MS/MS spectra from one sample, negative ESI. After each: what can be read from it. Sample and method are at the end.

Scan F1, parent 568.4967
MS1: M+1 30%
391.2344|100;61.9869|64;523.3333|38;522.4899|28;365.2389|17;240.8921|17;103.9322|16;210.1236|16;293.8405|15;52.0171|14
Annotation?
Ion formula probably C34H66NO5-. Some main peaks are unassigned, so the spectrum may be mixed. Observed at 13.0 min. Collision energy 24.

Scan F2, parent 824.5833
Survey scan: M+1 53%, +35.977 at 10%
61.9871|100;301.2186|50 "C20H29O2-";303.2332|47 "C20H31O2-";279.2335|28 "C18H31O2-";281.2498|15 "C18H33O2-";304.2363|13;764.5503|12;302.2211|10;750.5538|8;740.5184|8;765.5654|8;305.2513|7;280.2368|7;257.2272|7 "C19H29-";480.3515|7;277.2175|6 "C18H29O2-";741.5286|6;255.2330|6 "C16H31O2-";331.2648|5 "C22H35O2-";92.0729|5 "C3H10NO2-";59.0125|5;478.4964|5;704.9681|4;140.0106|4;233.2778|4;98.0824|4;101.9943|4
Which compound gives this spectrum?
Ion formula probably C46H83NO9P-. Another ion of the same compound would help confirm this. Observed at 13.2 min. Collision energy 24.

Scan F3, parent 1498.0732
329.2495|100;748.5320|53;303.2332|30 "C20H31O2-";279.2342|26 "C18H31O2-";740.5259|18;281.2496|15 "C18H33O2-";436.2815|15;749.5345|15;330.2531|13;277.2187|7 "C18H29O2-";714.5145|7;418.2741|6 "C21H41NO5P-";283.2625|6;304.2378|6;253.2182|5 "C16H29O2-";305.2500|5 "C20H33O2-";462.2976|5;285.2576|5;766.5391|5;301.2188|5;280.2376|4;772.8673|4;816.3383|3;458.4721|3;172.1620|3;112.8708|3
What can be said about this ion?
Ion formula probably C86H151N2O14P2-. Another ion of the same compound would help confirm this. Observed at 13.2 min. Collision energy 24.

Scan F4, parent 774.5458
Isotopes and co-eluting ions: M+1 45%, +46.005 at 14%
329.2495|100 "C22H33O2-";330.2531|19;462.3008|13 "C23H45NO6P-";774.5475|9 "precursor";281.2498|7 "C18H33O2-";285.2592|6 "C21H33-";279.2333|6 "C18H31O2-";444.2905|6 "C23H43NO5P-";251.2015|4 "C16H27O2-";253.2175|4 "C16H29O2-";701.5484|4;463.3047|3;140.0111|3;714.5491|2;92.0739|2;700.5298|2;168.0431|2;59.0124|2
Annotation?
Tentatively the lipid PE O-40:7 (C45H78NO7P, [M-H]-). Observed at 13.2 min. Collision energy 24.

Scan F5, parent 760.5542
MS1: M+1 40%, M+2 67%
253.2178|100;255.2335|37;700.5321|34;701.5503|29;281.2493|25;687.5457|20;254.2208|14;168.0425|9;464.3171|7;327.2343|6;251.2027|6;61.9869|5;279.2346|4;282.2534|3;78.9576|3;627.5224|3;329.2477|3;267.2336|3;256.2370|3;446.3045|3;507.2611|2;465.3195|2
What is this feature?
Neutral losses: C2H4O2 to 700.5321. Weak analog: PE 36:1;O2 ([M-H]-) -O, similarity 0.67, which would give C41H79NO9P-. Observed at 13.5 min. Collision energy 24.

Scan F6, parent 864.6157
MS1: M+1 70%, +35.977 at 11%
329.2498|100 "C22H33O2-";804.5950|24 "C47H83NO7P- (loss of C2H4O2)";805.5979|22;92.0748|21;492.3461|17 "C25H51NO6P-";330.2526|14;819.5893|9;327.2359|8;61.9868|8;283.2650|7 "C18H35O2-";650.5717|7;332.9433|7;314.3420|7;214.1312|6;617.5521|6 "C40H73O4-";116.9273|6;285.2635|6
What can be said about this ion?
Ion C49H87NO9P-, likely [M+HCOO]- of C48H86NO7P; structure open. Likely class: Glycerophospholipids. Observed at 13.5 min. Collision energy 24.

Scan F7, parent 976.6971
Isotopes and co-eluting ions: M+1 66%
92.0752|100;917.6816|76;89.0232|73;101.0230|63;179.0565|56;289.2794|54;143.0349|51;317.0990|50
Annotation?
Ion formula probably C52H98NO15-. Observed at 14.0 min. Collision energy 24.

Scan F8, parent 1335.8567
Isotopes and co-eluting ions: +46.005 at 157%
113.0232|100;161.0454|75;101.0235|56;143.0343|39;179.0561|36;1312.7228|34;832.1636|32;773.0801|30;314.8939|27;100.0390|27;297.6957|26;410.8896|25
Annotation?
Ion C68H123N2O23-, likely [M-H]- of C68H124N2O23; structure open. Observed at 14.2 min. Collision energy 24.

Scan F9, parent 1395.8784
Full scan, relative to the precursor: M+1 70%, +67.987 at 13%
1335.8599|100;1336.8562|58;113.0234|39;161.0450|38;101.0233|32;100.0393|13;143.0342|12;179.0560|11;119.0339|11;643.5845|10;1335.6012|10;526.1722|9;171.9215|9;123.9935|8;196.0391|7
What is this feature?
Ion formula probably C70H127N2O25-. Another ion of the same compound would help confirm this. Observed at 14.4 min. Collision energy 24.

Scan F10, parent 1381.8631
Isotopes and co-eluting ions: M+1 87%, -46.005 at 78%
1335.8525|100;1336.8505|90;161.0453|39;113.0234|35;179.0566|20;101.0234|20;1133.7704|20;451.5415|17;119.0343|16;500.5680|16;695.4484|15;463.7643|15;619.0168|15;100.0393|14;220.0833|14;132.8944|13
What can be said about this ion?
Ion formula probably C69H125N2O25-. Another ion of the same compound would help confirm this. Observed at 14.4 min. Collision energy 24.

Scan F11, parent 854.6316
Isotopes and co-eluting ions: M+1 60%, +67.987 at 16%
303.2336|100 "C20H31O2-";780.5952|28;61.9872|25;305.2494|18 "C20H33O2-";92.0768|17;304.2376|15;83.0239|11;494.3620|10 "C25H53NO6P-";281.2500|10 "C18H33O2-";781.6068|10;92.0708|8;798.7020|7;495.3603|6;168.0426|6 "C4H11NO4P-";413.2719|6;288.8040|6;152.9276|6;303.7933|5
Identity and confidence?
Ion formula probably C48H89NO9P-. Likely class: Glycerophospholipids. Observed at 14.7 min. Collision energy 24.

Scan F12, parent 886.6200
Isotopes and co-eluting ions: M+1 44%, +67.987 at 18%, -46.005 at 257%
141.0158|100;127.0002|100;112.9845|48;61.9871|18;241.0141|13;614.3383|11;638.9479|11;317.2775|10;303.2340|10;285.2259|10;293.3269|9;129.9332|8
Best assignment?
Ion formula probably C48H89NO11P-. Another ion of the same compound would help confirm this. Some main peaks are unassigned, so the spectrum may be mixed. Observed at 14.9 min. Collision energy 24.

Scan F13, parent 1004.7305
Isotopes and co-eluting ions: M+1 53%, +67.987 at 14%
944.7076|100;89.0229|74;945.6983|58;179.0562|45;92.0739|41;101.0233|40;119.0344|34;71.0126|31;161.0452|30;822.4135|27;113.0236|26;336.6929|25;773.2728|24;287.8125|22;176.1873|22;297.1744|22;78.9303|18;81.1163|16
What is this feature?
Likely the lipid Hex2Cer 41:1;O2 (C53H101NO13, [M+HCOO]-). Observed at 14.9 min. Collision energy 24.

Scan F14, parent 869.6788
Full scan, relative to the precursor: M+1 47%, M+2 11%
795.6409|100 "C46H88N2O6P- (loss of C3H6O2)";83.0240|73;796.6370|50;127.0002|40;305.2499|32 "C20H33O2-";92.0769|27;61.9868|27;168.0421|25;92.0716|23 "C3H10NO2-";281.2494|19 "C18H33O2-";112.9844|17;118.8699|13;318.9380|13;329.2494|13 "C22H33O2-";390.1204|12;232.2316|12;140.9452|12;114.0994|11
Annotation?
Ion formula probably C49H94N2O8P-. Observed at 15.0 min. Collision energy 24.

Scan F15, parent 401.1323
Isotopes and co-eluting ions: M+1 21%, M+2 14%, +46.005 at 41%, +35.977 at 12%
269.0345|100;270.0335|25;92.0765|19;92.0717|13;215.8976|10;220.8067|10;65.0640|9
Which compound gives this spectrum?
Formula candidates: C17H26N2O5PS- 0.12. Observed at 15.1 min. Collision energy 24.

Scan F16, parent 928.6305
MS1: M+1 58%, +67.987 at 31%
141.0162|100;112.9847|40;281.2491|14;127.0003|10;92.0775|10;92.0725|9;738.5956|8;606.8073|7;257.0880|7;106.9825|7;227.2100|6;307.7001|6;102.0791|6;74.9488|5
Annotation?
Ion formula probably C48H92NNaO12P-. Another ion of the same compound would help confirm this. Observed at 15.1 min. Collision energy 24.

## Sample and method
Source: Homo sapiens
Mass spectrometer: Thermo Q Exactive Orbitrap
Study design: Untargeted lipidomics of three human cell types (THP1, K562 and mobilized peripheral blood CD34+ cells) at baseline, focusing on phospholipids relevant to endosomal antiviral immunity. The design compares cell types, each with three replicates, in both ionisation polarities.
Preparation in this study: Cells extracted with cold methanol (2e6 cells/mL), 30 min at -20C, clarified by centrifugation. Reversed-phase UPLC HSS T3, Q Exactive Orbitrap, top10 DDA, positive and negative modes; LipidSearch.
Strain: THP1
Material: cultured cells
Genotype: IFITM3 overexpression
Run details: group: THP1 Oe-IFITM3
Dataset: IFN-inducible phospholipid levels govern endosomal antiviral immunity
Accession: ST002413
